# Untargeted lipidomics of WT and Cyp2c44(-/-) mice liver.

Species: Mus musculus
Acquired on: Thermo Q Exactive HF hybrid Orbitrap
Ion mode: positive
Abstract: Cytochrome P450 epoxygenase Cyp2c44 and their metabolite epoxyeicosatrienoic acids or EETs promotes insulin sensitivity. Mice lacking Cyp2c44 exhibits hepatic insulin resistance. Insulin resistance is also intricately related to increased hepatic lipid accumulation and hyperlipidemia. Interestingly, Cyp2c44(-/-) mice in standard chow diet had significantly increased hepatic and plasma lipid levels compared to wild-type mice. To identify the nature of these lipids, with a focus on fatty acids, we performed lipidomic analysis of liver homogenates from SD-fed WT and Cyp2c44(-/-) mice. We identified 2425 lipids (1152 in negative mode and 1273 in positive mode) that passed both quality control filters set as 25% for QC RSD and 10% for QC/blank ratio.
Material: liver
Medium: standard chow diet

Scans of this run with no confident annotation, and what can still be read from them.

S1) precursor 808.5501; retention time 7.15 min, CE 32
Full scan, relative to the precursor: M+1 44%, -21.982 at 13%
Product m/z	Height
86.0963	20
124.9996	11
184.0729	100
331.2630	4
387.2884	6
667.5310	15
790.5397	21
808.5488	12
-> Ion formula probably C45H79NO9P+. Class: Glycerophospholipids. (p = 0.80).
Fragment ions: 86.0963 C5H12N+; 124.9996 C2H6O4P+; 184.0729 C5H15NO4P+; 331.2630 C22H35O2+; 387.2884 C25H39O3+; 667.5310 C43H71O5+ loss of C2H8NO4P; 790.5397 C45H77NO8P+ loss of H2O; 808.5488 C45H79NO9P+ (precursor)

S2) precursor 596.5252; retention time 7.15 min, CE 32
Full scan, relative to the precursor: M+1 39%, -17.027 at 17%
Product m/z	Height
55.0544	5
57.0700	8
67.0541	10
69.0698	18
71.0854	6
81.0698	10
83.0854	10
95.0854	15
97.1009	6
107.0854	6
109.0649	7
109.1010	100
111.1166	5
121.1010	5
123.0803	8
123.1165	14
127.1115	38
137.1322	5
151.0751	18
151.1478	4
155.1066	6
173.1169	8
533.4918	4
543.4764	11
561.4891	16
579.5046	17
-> Ion formula probably C36H70NO5+. The call may need more than this one scan. (p = 0.75).
Fragment ions: 55.0544 C4H7+; 57.0700 C4H9+; 67.0541 C5H7+; 69.0698 C5H9+; 71.0854 C5H11+; 81.0698 C6H9+; 83.0854 C6H11+; 95.0854 C7H11+; 97.1009 C7H13+; 107.0854 C8H11+; 109.0649 C7H9O+; 109.1010 C8H13+; 111.1166 C8H15+; 127.1115 C8H15O+; 137.1322 C10H17+; 151.0751 C9H11O2+; 151.1478 C11H19+; 155.1066 C9H15O2+; 173.1169 C9H17O3+; 533.4918 C35H65O3+ loss of CH5NO2; 543.4764 C36H63O3+ loss of 2 H2O + NH3; 561.4891 C36H65O4+ loss of H2O + NH3

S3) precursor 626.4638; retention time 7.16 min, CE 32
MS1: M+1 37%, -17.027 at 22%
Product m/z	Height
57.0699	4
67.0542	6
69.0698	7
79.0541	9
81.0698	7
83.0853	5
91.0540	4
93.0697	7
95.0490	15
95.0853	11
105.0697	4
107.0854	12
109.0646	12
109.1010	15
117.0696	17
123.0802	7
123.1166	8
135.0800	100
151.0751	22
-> Tentative formulas, best first: C35H64NO8+ (score 0.63, explains 100%). Under C35H64NO8+: fragments: 151.0751 C9H11O2+, 135.0800 C9H11O+, 117.0696 C9H9+, 109.1010 C8H13+, 109.0646 C7H9O+, 107.0854 C8H11+, 105.0697 C8H9+, 95.0853 C7H11+, 95.0490 C6H7O+, 93.0697 C7H9+, 91.0540 C7H7+, 83.0853 C6H11+, 81.0698 C6H9+, 79.0541 C6H7+, 69.0698 C5H9+, 67.0542 C5H7+, 57.0699 C4H9+. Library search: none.

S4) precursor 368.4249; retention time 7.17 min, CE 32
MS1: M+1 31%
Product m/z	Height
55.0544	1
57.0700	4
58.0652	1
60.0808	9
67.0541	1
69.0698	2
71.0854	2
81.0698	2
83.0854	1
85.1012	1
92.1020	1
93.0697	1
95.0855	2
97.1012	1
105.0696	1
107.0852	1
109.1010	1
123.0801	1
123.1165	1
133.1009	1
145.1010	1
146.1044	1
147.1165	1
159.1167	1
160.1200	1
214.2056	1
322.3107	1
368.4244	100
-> Likely docosyl(trimethyl)azanium, CCCCCCCCCCCCCCCCCCCCCC[N+](C)(C)C or a close isomer (C25H54N, [M]+). Class: Organonitrogen compounds. (p = 0.71).
Fragment ions: 55.0544 C4H7+; 57.0700 C4H9+; 58.0652 C3H8N+; 60.0808 C3H10N+; 69.0698 C5H9+; 71.0854 C5H11+; 83.0854 C6H11+; 85.1012 C6H13+; 97.1012 C7H13+; 368.4244 C25H54N+ (precursor)
Chance of each structure for C25H54N [M]+: docosyl(trimethyl)azanium, CCCCCCCCCCCCCCCCCCCCCC[N+](C)(C)C (0.71); not listed (0.29)

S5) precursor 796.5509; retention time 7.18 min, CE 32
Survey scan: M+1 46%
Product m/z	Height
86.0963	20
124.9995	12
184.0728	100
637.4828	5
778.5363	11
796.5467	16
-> Ion formula probably C42H80NNaO9P+. Class: Glycerophospholipids. This ion alone may not settle the call. (p = 0.87).
Fragment ions: 86.0963 C5H12N+; 778.5363 C42H78NNaO8P+ loss of H2O; 796.5467 C42H80NNaO9P+ (precursor)

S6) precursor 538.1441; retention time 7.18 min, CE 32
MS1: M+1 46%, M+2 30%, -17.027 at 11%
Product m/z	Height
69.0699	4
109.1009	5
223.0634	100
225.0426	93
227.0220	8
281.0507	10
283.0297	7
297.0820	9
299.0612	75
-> Likely siloxane background ion. (p = 0.95)

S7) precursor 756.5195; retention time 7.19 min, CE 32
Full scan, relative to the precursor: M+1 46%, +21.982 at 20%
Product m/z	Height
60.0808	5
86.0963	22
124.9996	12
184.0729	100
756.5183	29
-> Ion formula probably C41H75NO9P+. This ion alone may not settle the call. (p = 0.67).
Fragment ions: 60.0808 C3H10N+; 86.0963 C5H12N+; 124.9996 C2H6O4P+; 184.0729 C5H15NO4P+; 756.5183 C41H75NO9P+ (precursor)

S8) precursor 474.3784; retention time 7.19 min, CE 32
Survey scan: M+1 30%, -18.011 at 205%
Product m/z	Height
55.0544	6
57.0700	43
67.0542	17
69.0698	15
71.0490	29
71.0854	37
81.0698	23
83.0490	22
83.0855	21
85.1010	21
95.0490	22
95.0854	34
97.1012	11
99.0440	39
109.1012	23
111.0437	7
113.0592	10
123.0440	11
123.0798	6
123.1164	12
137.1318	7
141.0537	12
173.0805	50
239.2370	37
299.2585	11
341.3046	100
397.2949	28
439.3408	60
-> Ion formula probably C26H52NO6+.
Fragment ions: 55.0544 C4H7+; 57.0700 C4H9+; 67.0542 C5H7+; 69.0698 C5H9+; 71.0490 C4H7O+; 71.0854 C5H11+; 81.0698 C6H9+; 83.0490 C5H7O+; 83.0855 C6H11+; 85.1010 C6H13+; 95.0490 C6H7O+; 95.0854 C7H11+; 97.1012 C7H13+; 99.0440 C5H7O2+; 109.1012 C8H13+; 111.0437 C6H7O2+; 113.0592 C6H9O2+; 123.0440 C7H7O2+; 137.1318 C10H17+; 141.0537 C7H9O3+; 173.0805 C8H13O4+; 239.2370 C16H31O+; 299.2585 C18H35O3+ loss of C8H17NO3; 341.3046 C21H41O3+ loss of C5H11NO3; 397.2949 C23H41O5+ loss of C3H11NO; 439.3408 C26H47O5+ loss of H2O + NH3

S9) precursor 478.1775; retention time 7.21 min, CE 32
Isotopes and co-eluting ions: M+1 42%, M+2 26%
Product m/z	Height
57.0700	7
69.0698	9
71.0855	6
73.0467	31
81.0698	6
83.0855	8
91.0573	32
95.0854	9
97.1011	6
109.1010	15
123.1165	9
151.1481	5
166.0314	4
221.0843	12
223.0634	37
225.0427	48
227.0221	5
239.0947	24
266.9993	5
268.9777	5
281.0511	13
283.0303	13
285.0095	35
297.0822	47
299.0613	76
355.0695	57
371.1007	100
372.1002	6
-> By mass alone: 109.1010 C8H13+, 97.1011 C7H13+, 95.0854 C7H11+, 83.0855 C6H11+, 81.0698 C6H9+, 71.0855 C5H11+, 69.0698 C5H9+, 57.0700 C4H9+. No confident formula. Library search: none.

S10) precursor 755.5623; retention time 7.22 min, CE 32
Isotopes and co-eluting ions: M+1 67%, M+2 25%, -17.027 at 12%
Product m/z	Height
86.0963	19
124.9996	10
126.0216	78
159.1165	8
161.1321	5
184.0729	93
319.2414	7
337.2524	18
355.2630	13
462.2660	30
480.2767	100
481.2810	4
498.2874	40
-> By mass alone: 161.1321 C12H17+, 159.1165 C12H15+, 86.0963 C5H12N+. No confident formula. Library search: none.

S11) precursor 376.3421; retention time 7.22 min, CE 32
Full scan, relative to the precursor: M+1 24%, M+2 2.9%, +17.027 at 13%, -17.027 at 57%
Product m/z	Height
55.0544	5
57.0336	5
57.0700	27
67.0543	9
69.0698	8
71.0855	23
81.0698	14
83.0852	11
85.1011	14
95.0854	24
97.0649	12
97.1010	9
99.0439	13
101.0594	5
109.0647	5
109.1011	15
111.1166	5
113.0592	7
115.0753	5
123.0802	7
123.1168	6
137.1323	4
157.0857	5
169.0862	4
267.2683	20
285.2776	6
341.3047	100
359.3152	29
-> Likely the lipid MG 18:0 (C21H42O4, [M+NH4]+). (p = 0.81).
Fragment ions: 55.0544 C4H7+; 57.0336 C3H5O+; 57.0700 C4H9+; 67.0543 C5H7+; 69.0698 C5H9+; 71.0855 C5H11+; 81.0698 C6H9+; 83.0852 C6H11+; 85.1011 C6H13+; 95.0854 C7H11+; 97.0649 C6H9O+; 97.1010 C7H13+; 99.0439 C5H7O2+; 101.0594 C5H9O2+; 109.0647 C7H9O+; 109.1011 C8H13+; 111.1166 C8H15+; 113.0592 C6H9O2+; 115.0753 C6H11O2+; 137.1323 C10H17+; 157.0857 C8H13O3+; 267.2683 C18H35O+ loss of C3H11NO3; 285.2776 C18H37O2+ loss of C3H9NO2; 341.3047 C21H41O3+ loss of H2O + NH3; 359.3152 C21H43O4+ loss of NH3

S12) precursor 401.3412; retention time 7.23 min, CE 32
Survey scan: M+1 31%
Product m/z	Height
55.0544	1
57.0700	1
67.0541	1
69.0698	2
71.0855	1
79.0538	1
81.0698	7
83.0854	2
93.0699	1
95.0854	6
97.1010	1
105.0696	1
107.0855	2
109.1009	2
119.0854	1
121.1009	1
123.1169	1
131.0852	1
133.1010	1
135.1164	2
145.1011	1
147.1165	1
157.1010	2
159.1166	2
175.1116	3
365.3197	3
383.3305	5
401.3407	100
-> Likely 7-Oxocholesterol, CC(C)CCCC(C)C1CCC2C3C(=O)C=C4CC(O)CCC4(C)C3CCC12C or a close isomer (C27H44O2, [M+H]+). Class: Steroids and steroid derivatives. (p = 0.76).
Fragment ions: 55.0544 C4H7+; 57.0700 C4H9+; 67.0541 C5H7+; 69.0698 C5H9+; 71.0855 C5H11+; 79.0538 C6H7+; 81.0698 C6H9+; 83.0854 C6H11+; 93.0699 C7H9+; 95.0854 C7H11+; 97.1010 C7H13+; 105.0696 C8H9+; 107.0855 C8H11+; 109.1009 C8H13+; 119.0854 C9H11+; 131.0852 C10H11+; 133.1010 C10H13+; 135.1164 C10H15+; 145.1011 C11H13+; 147.1165 C11H15+; 157.1010 C12H13+; 159.1166 C12H15+; 175.1116 C12H15O+; 365.3197 C27H41+ loss of 2 H2O; 383.3305 C27H43O+ loss of H2O; 401.3407 C27H45O2+ (precursor)
Chance of each structure for C27H44O2 [M+H]+: 7-Oxocholesterol, CC(C)CCCC(C)C1CCC2C3C(=O)C=C4CC(O)CCC4(C)C3CCC12C (0.17); CC(C)CCCC(C)C1CCC2C3C(=O)C4OC45CCCCC5(C)C3CCC12C (0.06); CC(C)CCCC(C)C1CCC2C3C(C=O)=C4CC(O)CCC4(C)C3CCC12C (0.04); CC(C)CCCC(C)C1CCC2C3C(=O)C=C4CCCC(O)C4(C)C3CCC12C (0.04); CC(C)CCCC(C)C1CCC2C3=C(CCC21C)C1(C)CCC(O)CC1C(=O)C3 (in silico) (0.03); not listed (0.66)

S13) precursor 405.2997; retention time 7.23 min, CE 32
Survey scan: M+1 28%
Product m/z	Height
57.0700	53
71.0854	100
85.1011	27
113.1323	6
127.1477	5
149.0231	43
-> Ion C25H41O4+, likely [M+H]+ of C25H40O4; structure open. Class: Benzene and substituted derivatives. (p = 0.95).
Fragment ions: 57.0700 C4H9+; 71.0854 C5H11+; 85.1011 C6H13+; 113.1323 C8H17+; 127.1477 C9H19+; 149.0231 C8H5O3+
Chance of each structure for C25H40O4 [M+H]+: 1-O-heptyl 2-O-(8-methylnonyl) benzene-1,2-dicarboxylate, CCCCCCCOC(=O)c1ccccc1C(=O)OCCCCCCCC(C)C (0.20); CC(C)CCCCCCCOC(=O)c1ccccc1C(=O)OCCCCC(C)C (in silico) (0.10); CC(C)CCCCCCOC(=O)c1ccccc1C(=O)OCCCCCC(C)C (0.05); CCCCCCCCCCOC(=O)c1ccccc1C(=O)OC(C(C)C)C(C)C (0.04); not listed (0.61)

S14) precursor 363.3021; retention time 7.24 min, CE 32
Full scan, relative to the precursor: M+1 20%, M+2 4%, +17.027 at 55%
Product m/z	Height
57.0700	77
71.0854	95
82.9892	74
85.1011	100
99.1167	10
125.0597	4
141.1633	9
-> By mass alone: 141.1633 C10H21+, 99.1167 C7H15+, 85.1011 C6H13+, 71.0854 C5H11+, 57.0700 C4H9+. Tentative formulas, best first: C20H44O3P+ (score 0.09, explains 98%); C22H39N2O2+ (score 0.09, explains 85%). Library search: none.

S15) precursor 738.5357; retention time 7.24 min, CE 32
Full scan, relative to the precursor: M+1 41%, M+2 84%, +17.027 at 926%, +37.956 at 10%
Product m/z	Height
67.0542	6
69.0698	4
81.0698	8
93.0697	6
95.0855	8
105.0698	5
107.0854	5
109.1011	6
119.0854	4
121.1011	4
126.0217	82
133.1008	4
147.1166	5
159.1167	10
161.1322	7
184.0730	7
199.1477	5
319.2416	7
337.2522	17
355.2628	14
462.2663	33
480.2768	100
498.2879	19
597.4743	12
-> By mass alone: 161.1322 C12H17+, 159.1167 C12H15+, 147.1166 C11H15+, 109.1011 C8H13+, 107.0854 C8H11+, 105.0698 C8H9+, 95.0855 C7H11+, 93.0697 C7H9+, 81.0698 C6H9+, 67.0542 C5H7+. No confident formula. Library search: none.

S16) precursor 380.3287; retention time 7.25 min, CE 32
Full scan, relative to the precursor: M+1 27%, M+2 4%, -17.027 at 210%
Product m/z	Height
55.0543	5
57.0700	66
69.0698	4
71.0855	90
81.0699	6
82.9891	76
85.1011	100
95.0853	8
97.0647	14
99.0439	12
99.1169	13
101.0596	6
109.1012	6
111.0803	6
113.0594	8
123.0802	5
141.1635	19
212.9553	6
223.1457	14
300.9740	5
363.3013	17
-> Losses from the precursor: NH3 to 363.3013. By mass alone: 141.1635 C10H21+, 109.1012 C8H13+, 99.1169 C7H15+, 95.0853 C7H11+, 85.1011 C6H13+, 81.0699 C6H9+, 71.0855 C5H11+, 57.0700 C4H9+. Tentative formulas, best first: C20H47NO3P+ (score 0.17, explains 95%). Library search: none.

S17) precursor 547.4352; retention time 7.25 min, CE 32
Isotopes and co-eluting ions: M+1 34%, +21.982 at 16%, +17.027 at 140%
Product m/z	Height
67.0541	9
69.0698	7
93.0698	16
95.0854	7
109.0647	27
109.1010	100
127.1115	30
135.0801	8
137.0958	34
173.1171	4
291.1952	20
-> Ion formula probably C34H59O5+. (p = 0.54).
Fragment ions: 67.0541 C5H7+; 69.0698 C5H9+; 93.0698 C7H9+; 95.0854 C7H11+; 109.0647 C7H9O+; 109.1010 C8H13+; 127.1115 C8H15O+; 135.0801 C9H11O+; 137.0958 C9H13O+; 173.1171 C9H17O3+; 291.1952 C18H27O3+

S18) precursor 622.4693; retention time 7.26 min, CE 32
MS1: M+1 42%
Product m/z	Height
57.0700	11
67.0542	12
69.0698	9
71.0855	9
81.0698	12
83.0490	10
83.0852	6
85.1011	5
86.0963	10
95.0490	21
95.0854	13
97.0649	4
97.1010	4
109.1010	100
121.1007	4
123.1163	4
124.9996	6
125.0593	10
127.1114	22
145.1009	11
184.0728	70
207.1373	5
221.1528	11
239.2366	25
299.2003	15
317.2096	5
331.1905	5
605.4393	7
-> By mass alone: 145.1009 C11H13+, 109.1010 C8H13+, 95.0854 C7H11+, 86.0963 C5H12N+, 85.1011 C6H13+, 83.0852 C6H11+, 81.0698 C6H9+, 71.0855 C5H11+, 69.0698 C5H9+, 67.0542 C5H7+, 57.0700 C4H9+. No confident formula. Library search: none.

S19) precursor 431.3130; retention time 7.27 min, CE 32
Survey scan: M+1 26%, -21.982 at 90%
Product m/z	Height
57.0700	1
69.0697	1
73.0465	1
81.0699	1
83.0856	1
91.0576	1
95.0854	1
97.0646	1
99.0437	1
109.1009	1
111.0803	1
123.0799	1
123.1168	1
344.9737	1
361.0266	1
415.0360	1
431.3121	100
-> Ion C25H44NaO4+, likely [M+Na]+ of C25H44O4; structure open. This ion alone may not settle the call. (p = 0.88).
Fragment ions: 57.0700 C4H9+; 69.0697 C5H9+; 81.0699 C6H9+; 83.0856 C6H11+; 95.0854 C7H11+; 97.0646 C6H9O+; 99.0437 C5H7O2+; 109.1009 C8H13+; 111.0803 C7H11O+; 431.3121 C25H44NaO4+ (precursor)
